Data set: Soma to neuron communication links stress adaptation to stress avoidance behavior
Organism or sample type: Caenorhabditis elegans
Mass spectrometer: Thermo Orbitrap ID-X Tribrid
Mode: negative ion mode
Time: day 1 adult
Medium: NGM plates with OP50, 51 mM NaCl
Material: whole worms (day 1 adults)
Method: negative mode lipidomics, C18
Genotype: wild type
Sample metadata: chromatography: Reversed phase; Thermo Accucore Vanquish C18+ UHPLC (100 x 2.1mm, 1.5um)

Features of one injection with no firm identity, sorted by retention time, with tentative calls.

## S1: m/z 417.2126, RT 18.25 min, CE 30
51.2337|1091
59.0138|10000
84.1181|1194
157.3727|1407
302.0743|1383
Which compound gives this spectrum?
Tentative composition C20H33O9-. The spectrum may be mixed.

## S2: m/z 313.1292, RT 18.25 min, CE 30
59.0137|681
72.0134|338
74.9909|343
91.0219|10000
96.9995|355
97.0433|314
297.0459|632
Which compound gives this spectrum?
Tentative composition C15H21O7-. Another ion of the same compound would help confirm this. Much of the strong signal is not assigned to this ion. The spectrum may be mixed.

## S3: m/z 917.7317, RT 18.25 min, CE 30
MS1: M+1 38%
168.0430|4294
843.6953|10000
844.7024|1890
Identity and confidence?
Tentatively the lipid SM 44:1;O3 (C49H99N2O7P, [M+CH3COO]-).

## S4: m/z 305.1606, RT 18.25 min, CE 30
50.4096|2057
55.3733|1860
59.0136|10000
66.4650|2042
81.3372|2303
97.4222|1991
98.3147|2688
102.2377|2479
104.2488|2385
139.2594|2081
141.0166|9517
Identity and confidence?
Tentative composition C14H25O7-. This scan alone may not settle the call. Much of the strong signal is not assigned to this ion. The spectrum may be mixed.

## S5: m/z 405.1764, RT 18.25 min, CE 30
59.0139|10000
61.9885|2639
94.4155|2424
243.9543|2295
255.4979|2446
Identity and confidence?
Tentative composition C18H29O10-. The spectrum may be mixed.

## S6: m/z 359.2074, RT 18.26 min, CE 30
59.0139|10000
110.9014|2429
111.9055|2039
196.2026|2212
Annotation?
Tentative composition C18H31O7-. The spectrum may be mixed.

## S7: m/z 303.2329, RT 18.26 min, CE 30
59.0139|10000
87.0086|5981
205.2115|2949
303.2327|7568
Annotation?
Tentative composition C20H31O2-. This scan alone may not settle the call. The spectrum may be mixed.

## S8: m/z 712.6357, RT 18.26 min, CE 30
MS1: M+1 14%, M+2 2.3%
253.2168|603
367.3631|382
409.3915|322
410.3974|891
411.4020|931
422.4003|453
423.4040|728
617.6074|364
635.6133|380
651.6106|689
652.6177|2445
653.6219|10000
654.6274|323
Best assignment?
Ranked ion formulas (unconfirmed): C45H82N3O3- (score 0.56, explains 57%). The first would be C45H83N3O3 as [M-H]-. If C45H82N3O3-: assigned ions: 422.4003 C27H52NO2-, 253.2168 C16H29O2-.

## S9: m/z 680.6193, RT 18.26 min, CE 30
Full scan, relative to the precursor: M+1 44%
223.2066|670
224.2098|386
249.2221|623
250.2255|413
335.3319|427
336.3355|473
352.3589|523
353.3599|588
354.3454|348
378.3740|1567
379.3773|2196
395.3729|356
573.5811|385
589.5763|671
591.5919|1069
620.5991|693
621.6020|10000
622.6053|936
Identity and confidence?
Fragments: 620.5991 C40H78NO3-, 378.3740 C25H48NO-, 352.3589 C23H46NO-, 335.3319 C23H43O-, 249.2221 C17H29O-, 223.2066 C15H27O-. The ion is C42H82NO5-.

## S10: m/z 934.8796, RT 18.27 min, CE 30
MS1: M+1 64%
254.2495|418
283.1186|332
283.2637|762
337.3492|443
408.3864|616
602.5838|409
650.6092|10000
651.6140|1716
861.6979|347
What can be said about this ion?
Fragment formulas: 650.6092 C41H80NO4-, 283.2637 C18H35O2-, 254.2495 C16H32NO-. Tentative composition C59H116NO6-.

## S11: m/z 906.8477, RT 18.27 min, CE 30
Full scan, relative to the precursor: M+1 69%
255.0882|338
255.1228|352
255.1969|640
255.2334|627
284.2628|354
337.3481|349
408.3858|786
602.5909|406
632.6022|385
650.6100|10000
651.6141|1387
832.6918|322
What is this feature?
Tentative composition C57H112NO6-.

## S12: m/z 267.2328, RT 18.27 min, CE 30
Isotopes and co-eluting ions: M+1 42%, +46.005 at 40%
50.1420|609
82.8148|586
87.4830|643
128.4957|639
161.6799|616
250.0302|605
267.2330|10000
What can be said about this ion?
Tentative composition C17H31O2-. Another ion of the same compound would help confirm this.

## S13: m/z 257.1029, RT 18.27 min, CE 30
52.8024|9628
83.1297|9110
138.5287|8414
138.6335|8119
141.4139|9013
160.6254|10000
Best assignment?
The ion is C12H17O6-. This scan alone may not settle the call.

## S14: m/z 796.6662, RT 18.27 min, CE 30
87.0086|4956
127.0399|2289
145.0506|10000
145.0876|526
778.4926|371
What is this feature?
Tentative composition C47H90NO8-. Another ion of the same compound would help confirm this. The spectrum may be mixed.

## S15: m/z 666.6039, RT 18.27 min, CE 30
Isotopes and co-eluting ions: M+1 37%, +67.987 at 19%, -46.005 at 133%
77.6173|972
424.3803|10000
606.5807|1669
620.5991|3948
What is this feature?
Peaks explained: 620.5991 C40H78NO3-, 424.3803 C26H50NO3-. The ion is C41H80NO5-.

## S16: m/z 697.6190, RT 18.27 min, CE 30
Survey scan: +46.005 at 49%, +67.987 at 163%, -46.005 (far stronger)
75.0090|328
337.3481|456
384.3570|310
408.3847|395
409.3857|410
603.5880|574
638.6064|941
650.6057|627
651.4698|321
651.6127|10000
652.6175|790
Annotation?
Tentative composition C42H82NO6-. The selected precursor is its M+1 isotope peak.

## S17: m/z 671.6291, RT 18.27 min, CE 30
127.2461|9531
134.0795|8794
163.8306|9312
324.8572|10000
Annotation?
Likely inorganic or metal-containing ion. This scan alone may not settle the call.

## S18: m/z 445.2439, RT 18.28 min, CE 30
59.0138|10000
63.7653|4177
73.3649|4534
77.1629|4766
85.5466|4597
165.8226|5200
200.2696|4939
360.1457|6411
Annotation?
Tentative composition C22H37O9-. This scan alone may not settle the call. Much of the strong signal is not assigned to this ion.

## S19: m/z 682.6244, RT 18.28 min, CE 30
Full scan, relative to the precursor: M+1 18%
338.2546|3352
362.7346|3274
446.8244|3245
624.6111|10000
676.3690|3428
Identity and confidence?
Likely inorganic or metal-containing ion.

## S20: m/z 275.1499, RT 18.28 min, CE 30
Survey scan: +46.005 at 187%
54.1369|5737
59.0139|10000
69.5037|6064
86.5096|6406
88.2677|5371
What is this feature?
The ion is C13H23O6-. This scan alone may not settle the call. Much of the strong signal is not assigned to this ion.

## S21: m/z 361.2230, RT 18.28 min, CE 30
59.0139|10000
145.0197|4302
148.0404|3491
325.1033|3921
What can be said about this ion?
Tentative composition C18H33O7-. Much of the strong signal is not assigned to this ion.

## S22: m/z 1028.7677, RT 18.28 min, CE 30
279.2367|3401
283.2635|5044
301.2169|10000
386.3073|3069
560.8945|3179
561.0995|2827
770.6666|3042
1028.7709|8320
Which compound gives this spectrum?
Assigned ions: 386.3073 C25H40NO2-, 301.2169 C20H29O2-, 283.2635 C18H35O2-. Tentative composition C61H107NO9P-.
Chance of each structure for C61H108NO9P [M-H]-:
- CCC=CCC=CCC=CCC=CCC=CCCCC(=O)OCC(COP(=O)(O)OCCNC(=O)CCCCCCCCCCC)OC(=O)CCCCCCCCCCCCCC=CCCCCCCCC 10%
- CCC=CCC=CCC=CCC=CCC=CCCCC(=O)OCC(COP(=O)(O)OCCNC(=O)CCCCCCCCC)OC(=O)CCCCCCCCCCCCCCCC=CCCCCCCCC 4%
- CCC=CCC=CCC=CCC=CCC=CCCCC(=O)OCC(COP(=O)(O)OCCNC(=O)CCCCCCCCCCCCC)OC(=O)CCCCCCCCCCCC=CCCCCCCCC 4%
- CCC=CCC=CCC=CCC=CCC=CCCCC(=O)OCC(COP(=O)(O)OCCNC(=O)CCCCCCCCCCCCCCC)OC(=O)CCCCCCCCCC=CCCCCCCCC 4%
- something else 78%

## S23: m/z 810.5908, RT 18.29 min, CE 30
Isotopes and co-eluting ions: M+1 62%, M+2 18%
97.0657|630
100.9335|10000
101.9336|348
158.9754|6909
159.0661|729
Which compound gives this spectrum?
Not annotated.

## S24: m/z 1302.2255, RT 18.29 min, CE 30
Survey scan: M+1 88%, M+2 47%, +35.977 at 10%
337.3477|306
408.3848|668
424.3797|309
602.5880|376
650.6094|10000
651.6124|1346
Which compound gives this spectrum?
Tentative composition C82H161N2O8-. Much of the strong signal is not assigned to this ion.

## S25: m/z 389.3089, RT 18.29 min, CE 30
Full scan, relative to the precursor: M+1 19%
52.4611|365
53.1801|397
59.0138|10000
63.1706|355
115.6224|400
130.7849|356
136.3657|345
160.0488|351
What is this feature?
Tentative composition C22H45O3S-. This scan alone may not settle the call.
